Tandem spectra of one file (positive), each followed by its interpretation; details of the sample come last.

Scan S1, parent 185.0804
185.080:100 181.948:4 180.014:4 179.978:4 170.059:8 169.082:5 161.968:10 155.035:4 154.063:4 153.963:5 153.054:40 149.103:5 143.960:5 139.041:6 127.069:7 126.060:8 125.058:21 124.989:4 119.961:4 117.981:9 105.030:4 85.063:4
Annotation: Likely formula C9H12O4 ([M+H]+, ion C9H13O4+). RT 112 s.

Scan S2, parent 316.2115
316.211:21[C16H30NO5+ (precursor)] 150.064:7 149.060:100[C9H9O2+] 123.115:4 105.033:10[C7H5O+] 102.091:10[C5H12NO+]
Annotation: Likely formula C16H29NO5 ([M+H]+, ion C16H30NO5+). A better scan would help confirm this. RT 113 s.
Ranked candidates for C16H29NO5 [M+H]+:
  COC(=O)CCC(=O)OCCN1C(C)(C)CC(O)CC1(C)C (17%)
  COC(=O)CCC(=O)OC1CC(C)(C)N(CCO)C(C)(C)C1 (in silico) (4%)
  not listed (79%)

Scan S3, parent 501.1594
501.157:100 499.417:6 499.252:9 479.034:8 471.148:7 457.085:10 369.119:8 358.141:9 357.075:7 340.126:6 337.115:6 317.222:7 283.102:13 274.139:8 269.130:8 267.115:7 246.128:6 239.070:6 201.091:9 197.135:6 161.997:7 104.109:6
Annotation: Best ion formula, uncertain: C20H30NaO13+. A better scan would help confirm this. RT 114 s.

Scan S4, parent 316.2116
316.213:33[C16H30NO5+ (precursor)] 150.064:9 149.060:100[C9H9O2+] 124.120:2 123.117:4 105.033:8[C7H5O+] 102.092:12[C5H12NO+]
Annotation: Likely formula C16H29NO5 ([M+H]+, ion C16H30NO5+). A better scan would help confirm this. RT 115 s.
Ranked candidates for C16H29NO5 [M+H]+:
  COC(=O)CCC(=O)OCCN1C(C)(C)CC(O)CC1(C)C (17%)
  COC(=O)CCC(=O)OC1CC(C)(C)N(CCO)C(C)(C)C1 (in silico) (4%)
  not listed (79%)

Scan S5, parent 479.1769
317.124:14[C14H21O8+] 299.115:27 281.099:63 263.094:17 251.125:12 251.096:20 228.094:16 227.091:92[C11H15O5+] 221.082:16 210.082:22 209.081:100[C11H13O4+] 197.081:56[C10H13O4+] 195.066:15 194.058:51[C10H10O4+•] 185.080:100[C9H13O4+] 182.056:14 181.088:13 178.062:14[C10H10O3+•] 167.071:27 166.063:19[C9H10O3+•] 133.049:16[C5H9O4+] 115.039:21[C5H7O3+]
Annotation: [M+H]+ of C20H30O13; probably Kelampayoside A, COc1cc(OC2OC(COC3OCC(O)(CO)C3O)C(O)C(O)C2O)cc(OC)c1OC or a near isomer. Likely class: Organooxygen compounds. RT 122 s.
Ranked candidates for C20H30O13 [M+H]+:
  Kelampayoside A, COc1cc(OC2OC(COC3OCC(O)(CO)C3O)C(O)C(O)C2O)cc(OC)c1OC (24%)
  COc1cc(OC2OC(COC3OCC(O)C(O)C3O)C(O)C(O)C2O)cc(OC)c1OC (3%)
  not listed (73%)

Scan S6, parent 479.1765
317.122:27[C14H21O8+] 311.114:18[C15H19O7+] 299.115:24 282.103:16 281.102:55[C14H17O6+] 261.115:13 251.125:100 251.090:44 228.104:14 227.091:89[C11H15O5+] 209.082:50[C11H13O4+] 197.080:64[C10H13O4+] 195.061:13 194.057:24[C10H10O4+•] 185.080:92[C9H13O4+] 182.058:14[C9H10O4+•] 178.058:16 167.067:22 133.050:36[C5H9O4+] 115.039:21[C5H7O3+] 97.029:15[C5H5O2+] 85.028:13[C4H5O2+]
Annotation: Ion formula C20H31O13+; adduct and structure open. Likely class: Organooxygen compounds. RT 123 s.

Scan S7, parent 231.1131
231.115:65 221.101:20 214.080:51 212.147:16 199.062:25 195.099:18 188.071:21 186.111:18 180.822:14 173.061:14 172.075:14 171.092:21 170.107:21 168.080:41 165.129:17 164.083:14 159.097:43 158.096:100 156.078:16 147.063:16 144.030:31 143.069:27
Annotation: Losses from the precursor: C2H4O2 to 171.092. Low-mass fragments fit 171.092 C11H11N2+, 158.096 C11H12N+. Formula: undetermined. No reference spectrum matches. RT 124 s.

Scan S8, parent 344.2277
344.227:28[C14H34NO8+ (precursor)] 328.205:11 327.200:91[C14H31O8+ loss of NH3] 327.153:8 325.248:5 283.190:7 277.063:5 267.061:7 219.069:5 211.066:5 185.013:6 178.109:6 177.110:17 175.035:6 171.095:6 164.077:16 163.074:100[C10H11O2+] 163.034:8 161.094:5 133.085:68[C6H13O3+] 105.032:35 89.060:40[C4H9O2+]
Annotation: Tentatively heptaethylene glycol, OCCOCCOCCOCCOCCOCCOCCO (C14H30O8, [M+NH4]+). A better scan would help confirm this. RT 126 s.
Ranked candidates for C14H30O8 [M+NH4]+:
  heptaethylene glycol, OCCOCCOCCOCCOCCOCCOCCO (52%)
  not listed (48%)

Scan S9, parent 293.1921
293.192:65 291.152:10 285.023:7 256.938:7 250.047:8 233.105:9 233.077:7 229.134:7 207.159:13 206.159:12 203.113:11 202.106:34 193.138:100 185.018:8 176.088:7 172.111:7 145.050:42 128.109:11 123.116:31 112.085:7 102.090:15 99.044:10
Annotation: Low-mass fragments fit 123.116 C9H15+. Formula: undetermined. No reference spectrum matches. RT 126 s.

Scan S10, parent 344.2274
342.189:5 342.142:8 328.211:7 327.200:61[C14H31O8+ loss of NH3] 327.051:6 311.224:6 306.045:6 283.034:5 277.164:8[C13H25O6+ loss of CH9NO2] 268.057:7 252.104:7 239.124:7 191.040:7 165.078:10 163.075:100[C10H11O2+] 158.112:6 151.103:7 133.084:16 129.099:5 109.067:5 105.033:19[C7H5O+] 89.062:21
Annotation: Tentatively heptaethylene glycol, OCCOCCOCCOCCOCCOCCOCCO (C14H30O8, [M+NH4]+). RT 127 s.
Ranked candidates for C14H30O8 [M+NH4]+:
  heptaethylene glycol, OCCOCCOCCOCCOCCOCCOCCO (58%)
  not listed (42%)

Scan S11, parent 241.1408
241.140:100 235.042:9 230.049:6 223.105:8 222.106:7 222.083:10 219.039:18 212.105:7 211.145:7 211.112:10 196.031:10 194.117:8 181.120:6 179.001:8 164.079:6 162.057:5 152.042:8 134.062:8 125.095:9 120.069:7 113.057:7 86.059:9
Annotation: Best ion formula, uncertain: C11H22NaO4+. A better scan would help confirm this. RT 128 s.

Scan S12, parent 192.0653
192.067:21[C10H10NO3+ (precursor)] 183.010:6 181.039:5 174.052:52 168.071:5 167.974:8 161.097:5 153.984:9 147.058:6 146.060:100[C9H8NO+ loss of CH2O2] 135.050:8 133.064:7[C9H9O+ loss of CHNO2] 132.045:12[C8H6NO+ loss of C2H4O2] 128.049:30[C9H6N+ loss of CH2O2 + H2O] 127.036:6 107.048:9[C7H7O+ loss of C3H3NO2] 95.079:7
Annotation: Tentatively (2-oxo-2,3-dihydro-1H-indol-3-yl)acetic acid, O=C(O)CC1C(O)=Nc2ccccc21 (C10H9NO3, [M+H]+). A better scan would help confirm this. RT 129 s.
Ranked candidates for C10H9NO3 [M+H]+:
  (2-oxo-2,3-dihydro-1H-indol-3-yl)acetic acid, O=C(O)CC1C(O)=Nc2ccccc21 (57%)
  5-hydroxyindole-3-acetic acid, O=C(O)Cc1c[nH]c2ccc(O)cc12 (4%)
  not listed (39%)

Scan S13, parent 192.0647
192.065:20[C10H10NO3+ (precursor)] 179.070:5 174.054:38[C10H8NO2+ loss of H2O] 168.960:3 168.029:2 147.061:11 146.061:100[C9H8NO+ loss of CH2O2] 135.046:3 132.049:2 128.049:14[C9H6N+ loss of CH2O2 + H2O] 118.041:3
Annotation: Likely (2-oxo-2,3-dihydro-1H-indol-3-yl)acetic acid, O=C(O)CC1C(O)=Nc2ccccc21 (C10H9NO3, [M+H]+). Likely class: Indoles and derivatives. RT 129 s.
Ranked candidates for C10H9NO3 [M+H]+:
  (2-oxo-2,3-dihydro-1H-indol-3-yl)acetic acid, O=C(O)CC1C(O)=Nc2ccccc21 (78%)
  4-hydroxy-1,2-dihydroquinoline-2-carboxylic acid, O=C(O)C1C=C(O)c2ccccc2N1 (3%)
  not listed (19%)

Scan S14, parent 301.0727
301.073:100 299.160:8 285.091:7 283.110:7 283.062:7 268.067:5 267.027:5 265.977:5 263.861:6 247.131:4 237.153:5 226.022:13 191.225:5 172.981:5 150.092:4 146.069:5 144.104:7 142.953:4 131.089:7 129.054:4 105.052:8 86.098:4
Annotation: Best ion formula, uncertain: C16H14ClN2O2+. A better scan would help confirm this. RT 132 s.

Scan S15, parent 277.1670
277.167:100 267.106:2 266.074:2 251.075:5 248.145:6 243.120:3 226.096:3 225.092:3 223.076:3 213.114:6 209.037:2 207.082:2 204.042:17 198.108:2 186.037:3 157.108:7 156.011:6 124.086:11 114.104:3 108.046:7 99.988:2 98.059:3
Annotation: Low-mass fragments fit 157.108 C6H13N4O+. Formula: undetermined. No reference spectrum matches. RT 134 s.

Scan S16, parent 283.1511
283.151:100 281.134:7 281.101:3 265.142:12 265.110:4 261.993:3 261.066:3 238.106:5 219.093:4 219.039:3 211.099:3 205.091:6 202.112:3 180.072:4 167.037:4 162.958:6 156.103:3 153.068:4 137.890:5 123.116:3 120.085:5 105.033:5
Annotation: Low-mass fragments fit 123.116 C9H15+. Formula: undetermined. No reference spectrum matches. RT 137 s.

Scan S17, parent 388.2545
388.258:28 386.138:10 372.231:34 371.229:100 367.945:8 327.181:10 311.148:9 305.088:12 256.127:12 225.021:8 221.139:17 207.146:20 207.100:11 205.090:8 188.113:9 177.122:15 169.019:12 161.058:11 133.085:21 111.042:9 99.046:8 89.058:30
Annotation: Best ion formula, uncertain: C16H38NO9+. A better scan would help confirm this. RT 137 s.

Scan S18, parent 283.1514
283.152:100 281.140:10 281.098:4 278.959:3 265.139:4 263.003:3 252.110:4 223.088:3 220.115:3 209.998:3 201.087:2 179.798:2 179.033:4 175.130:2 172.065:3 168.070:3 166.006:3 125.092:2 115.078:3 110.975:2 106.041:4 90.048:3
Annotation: Losses from the precursor: CH5N to 252.110. Formula: undetermined. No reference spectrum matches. RT 138 s.

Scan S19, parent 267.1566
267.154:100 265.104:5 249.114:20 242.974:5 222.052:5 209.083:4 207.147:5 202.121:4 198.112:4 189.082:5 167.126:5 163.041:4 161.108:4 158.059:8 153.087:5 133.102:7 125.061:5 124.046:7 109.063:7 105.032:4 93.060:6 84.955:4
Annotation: Formula: undetermined. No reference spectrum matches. RT 138 s.

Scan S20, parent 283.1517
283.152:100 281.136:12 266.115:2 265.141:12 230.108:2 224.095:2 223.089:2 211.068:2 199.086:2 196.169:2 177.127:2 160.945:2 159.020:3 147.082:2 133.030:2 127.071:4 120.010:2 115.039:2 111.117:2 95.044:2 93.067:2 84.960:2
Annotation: Best ion formula, uncertain: C13H24NaO5+. RT 138 s.

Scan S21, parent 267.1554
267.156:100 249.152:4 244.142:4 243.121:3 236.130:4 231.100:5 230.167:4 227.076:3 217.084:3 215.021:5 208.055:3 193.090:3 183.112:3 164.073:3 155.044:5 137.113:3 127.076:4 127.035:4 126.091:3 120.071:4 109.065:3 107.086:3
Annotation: Best ion formula, uncertain: C13H24NaO4+. A better scan would help confirm this. RT 143 s.

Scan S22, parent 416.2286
416.227:100[C20H34NO8+ (precursor)] 414.212:2 414.146:3 381.212:2 326.114:2 281.071:2 258.130:2 233.084:3 228.126:3 217.124:2 216.122:18[C10H18NO4+] 202.106:14 202.077:2[C16H10+•] 173.097:2 167.069:3[C9H11O3+] 159.065:11[C7H11O4+] 145.046:2 140.067:2 133.089:2[C9H11N+•] 123.116:6[C9H15+] 84.081:3[C5H10N+] 81.070:3[C6H9+]
Annotation: Likely formula C20H33NO8 ([M+H]+, ion C20H34NO8+). A better scan would help confirm this. RT 143 s.
Ranked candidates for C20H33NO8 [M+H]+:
  COC(=O)CCC(=O)OCCN1C(C)(C)CC(OC(=O)CCC(=O)O)CC1(C)C (in silico) (10%)
  not listed (90%)

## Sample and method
Organism or sample type: Homo sapiens
Instrument: maXis
Sample: material: feces
Dataset: Danone fermentation study
Repository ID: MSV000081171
